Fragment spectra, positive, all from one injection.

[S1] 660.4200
(87.0429) 12 (C4H7O2+)
(89.0600) 27 (C4H9O2+)
(102.0700) 16
(133.0823) 17
(139.0802) 20
(155.0977) 15
(177.1069) 18
(195.1312) 13
(229.1431) 97 (C12H21O4+)
(230.1438) 10
(249.1140) 11 (C17H15NO+•)
(309.1920) 13
(317.1978) 32 (C19H27NO3+•)
(329.0392) 11
(361.2235) 19
(444.2299) 10
(601.0597) 10
(625.3814) 10 (C30H57O13+ (loss of H2O + NH3))
(643.3907) 28 (C30H59O14+ (loss of NH3))
(644.3859) 10 (C29H58NO14+ (loss of CH4))
(656.4274) 11
(660.4146) 100 (C30H62NO14+ (precursor))
Interpretation: Ion formula probably C30H62NO14+. This spectrum alone may not be enough to confirm it. Estimated probability 0.68. Retention 4.2 min.

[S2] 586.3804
(87.0484) 10
(89.0601) 54 (C4H9O2+)
(102.0669) 21
(124.0803) 19
(130.9827) 7
(133.0854) 43
(146.0905) 15
(155.0955) 10
(159.1152) 10
(175.0931) 10
(177.1107) 43
(199.1324) 100 (C11H19O3+)
(200.1402) 8
(210.1161) 14
(221.1437) 18
(229.1455) 18 (C15H19NO+•)
(265.1502) 8
(353.1908) 7
(551.3439) 11 (C27H51O11+ (loss of H2O + NH3))
(569.2928) 8
(584.3489) 7
(586.3835) 43 (C27H56NO12+ (precursor))
Interpretation: Ion C27H56NO12+, likely [M+NH4]+ of C27H52O12; structure open. A better scan would help confirm this. Estimated probability 0.75. Retention 4.2 min.

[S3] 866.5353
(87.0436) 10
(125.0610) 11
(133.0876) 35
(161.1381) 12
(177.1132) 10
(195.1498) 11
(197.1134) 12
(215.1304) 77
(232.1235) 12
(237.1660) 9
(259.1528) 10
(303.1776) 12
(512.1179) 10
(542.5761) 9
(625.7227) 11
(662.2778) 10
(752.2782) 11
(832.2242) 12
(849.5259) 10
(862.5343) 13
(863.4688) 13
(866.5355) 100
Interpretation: Ion formula probably C39H80NO19+. A better scan would help confirm this. Retention 4.2 min.

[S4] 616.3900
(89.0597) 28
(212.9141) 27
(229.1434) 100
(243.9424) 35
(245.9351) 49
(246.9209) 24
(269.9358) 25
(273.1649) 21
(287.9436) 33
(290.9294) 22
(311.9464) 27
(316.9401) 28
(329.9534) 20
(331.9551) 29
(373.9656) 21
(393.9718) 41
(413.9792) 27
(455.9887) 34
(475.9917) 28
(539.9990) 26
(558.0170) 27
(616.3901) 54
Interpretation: Ion formula probably C28H58NO13+. Much of the strong signal is not assigned to this ion. Retention 4.2 min.

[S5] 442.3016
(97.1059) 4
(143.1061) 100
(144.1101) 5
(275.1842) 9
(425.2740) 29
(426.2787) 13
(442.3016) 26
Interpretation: Losses from the precursor: NH3 to 425.2740. Retention 4.3 min.

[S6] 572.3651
(87.0406) 10
(89.0598) 65 (C4H9O2+)
(124.0797) 17
(133.0854) 100
(146.0962) 9 (C10H12N+)
(166.0891) 19
(168.0971) 12
(177.1128) 53
(178.1156) 10
(190.1174) 14
(196.0909) 9
(210.1159) 19
(221.1372) 15 (C10H21O5+)
(229.1425) 71 (C12H21O4+)
(230.1431) 9
(232.1248) 13 (C18H16+•)
(254.1415) 11
(265.1476) 23
(269.1351) 11
(537.3196) 18
(555.3412) 20
(572.3626) 47 (C26H54NO12+ (precursor))
Interpretation: Ion formula probably C26H54NO12+. A better scan would help confirm this. Estimated probability 0.82. Retention 4.1 min.

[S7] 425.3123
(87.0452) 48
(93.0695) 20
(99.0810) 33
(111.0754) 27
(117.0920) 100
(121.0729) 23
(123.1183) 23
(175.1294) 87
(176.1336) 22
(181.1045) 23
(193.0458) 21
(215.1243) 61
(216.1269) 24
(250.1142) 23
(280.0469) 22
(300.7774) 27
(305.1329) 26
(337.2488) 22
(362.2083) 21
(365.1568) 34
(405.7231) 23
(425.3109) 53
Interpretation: Ion formula probably C21H45O8+. A better scan would help confirm this. Retention 4.1 min.

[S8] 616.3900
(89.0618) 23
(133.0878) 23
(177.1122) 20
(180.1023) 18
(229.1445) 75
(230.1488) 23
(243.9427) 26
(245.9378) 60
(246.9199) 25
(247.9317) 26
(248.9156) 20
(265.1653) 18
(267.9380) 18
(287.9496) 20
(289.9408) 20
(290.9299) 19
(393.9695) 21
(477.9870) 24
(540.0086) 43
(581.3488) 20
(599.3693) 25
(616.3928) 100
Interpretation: Ion formula probably C28H58NO13+. A better scan would help confirm this. Much of the strong signal is not assigned to this ion. Retention 4.2 min.

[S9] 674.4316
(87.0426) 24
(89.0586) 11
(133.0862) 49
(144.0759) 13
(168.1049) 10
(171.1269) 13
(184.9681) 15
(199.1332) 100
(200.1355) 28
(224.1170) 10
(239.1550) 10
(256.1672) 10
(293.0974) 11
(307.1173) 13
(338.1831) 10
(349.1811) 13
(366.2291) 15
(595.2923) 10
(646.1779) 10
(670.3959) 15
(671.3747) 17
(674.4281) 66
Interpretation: Ion formula probably C31H64NO14+. A better scan would help confirm this. Retention 4.3 min.

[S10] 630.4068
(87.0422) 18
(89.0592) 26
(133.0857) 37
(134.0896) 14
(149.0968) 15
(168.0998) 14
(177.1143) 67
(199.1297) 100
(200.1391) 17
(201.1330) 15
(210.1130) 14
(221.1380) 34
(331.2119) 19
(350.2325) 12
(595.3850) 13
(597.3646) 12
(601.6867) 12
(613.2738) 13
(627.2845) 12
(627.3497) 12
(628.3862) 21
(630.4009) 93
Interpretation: Ion formula probably C29H60NO13+. A better scan would help confirm this. Retention 4.2 min.

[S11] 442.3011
(89.0556) 5
(99.0811) 6 (C6H11O+ (*C(=O)CCCCC))
(133.0858) 7
(143.1064) 100 (C8H15O2+ (*CCOC(=O)CCCCC))
(144.1124) 4
(425.2730) 42 (C20H41O9+ (loss of NH3))
(426.2747) 6
(442.2965) 18 (C20H44NO9+ (precursor))
Interpretation: Likely CCCCCC(=O)OCCOCCOCCOCCOCCOCCOCCO (C20H40O9, [M+NH4]+). Class: Fatty Acyls. Estimated probability 0.72. Retention 4.3 min.
Chance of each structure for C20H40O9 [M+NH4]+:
- CCCCCC(=O)OCCOCCOCCOCCOCCOCCOCCO: 0.72
- something else: 0.28

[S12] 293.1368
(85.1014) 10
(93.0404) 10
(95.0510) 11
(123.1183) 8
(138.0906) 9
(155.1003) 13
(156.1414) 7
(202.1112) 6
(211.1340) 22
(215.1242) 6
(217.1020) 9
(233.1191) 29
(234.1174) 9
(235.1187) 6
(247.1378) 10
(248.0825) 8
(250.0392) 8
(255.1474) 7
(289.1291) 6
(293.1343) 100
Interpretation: Ion formula probably C14H22NaO5+. A better scan would help confirm this. Retention 4.3 min.

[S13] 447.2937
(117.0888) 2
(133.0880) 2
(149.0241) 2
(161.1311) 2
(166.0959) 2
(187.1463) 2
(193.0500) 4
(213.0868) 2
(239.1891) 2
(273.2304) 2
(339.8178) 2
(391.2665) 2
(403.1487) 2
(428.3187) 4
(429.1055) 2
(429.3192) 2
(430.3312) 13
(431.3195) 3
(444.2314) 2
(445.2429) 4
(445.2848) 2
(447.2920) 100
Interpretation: Ion formula probably C21H44NaO8+. Another ion of the same compound would help confirm this. Retention 4.1 min.

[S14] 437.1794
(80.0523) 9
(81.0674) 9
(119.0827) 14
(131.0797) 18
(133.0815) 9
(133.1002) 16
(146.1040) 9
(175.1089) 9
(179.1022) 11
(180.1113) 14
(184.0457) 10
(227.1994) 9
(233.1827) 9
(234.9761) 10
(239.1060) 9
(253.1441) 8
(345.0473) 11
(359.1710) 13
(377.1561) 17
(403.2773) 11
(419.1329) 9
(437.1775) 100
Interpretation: Ion formula probably C20H30NaO9+. A better scan would help confirm this. Retention 4.3 min.

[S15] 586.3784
(87.0445) 40 (C4H7O2+)
(89.0602) 35 (C4H9O2+)
(97.0675) 13
(102.0698) 33
(112.9997) 13
(133.0859) 56
(146.0944) 21
(147.0981) 11
(177.1112) 44
(199.1313) 100 (C11H19O3+)
(200.1392) 34
(215.1244) 11
(221.1391) 16 (C10H21O5+)
(267.1606) 15 (C18H21NO+•)
(419.2179) 14
(506.2794) 14
(542.1650) 11
(551.3582) 18
(552.3495) 23
(558.0139) 19
(569.6608) 13
(584.6074) 13
Interpretation: Ion C27H56NO12+, likely [M+NH4]+ of C27H52O12; structure open. A better scan would help confirm this. Estimated probability 0.73. Retention 4.2 min.

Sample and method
Organism or sample type: Homo sapiens
MS platform: maXis impact HD
Extract: 90% ethanol-water
Method: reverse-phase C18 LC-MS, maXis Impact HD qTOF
Material: stool (fecal swab)
Dataset: American Gut Phase 1 - Metabolomics
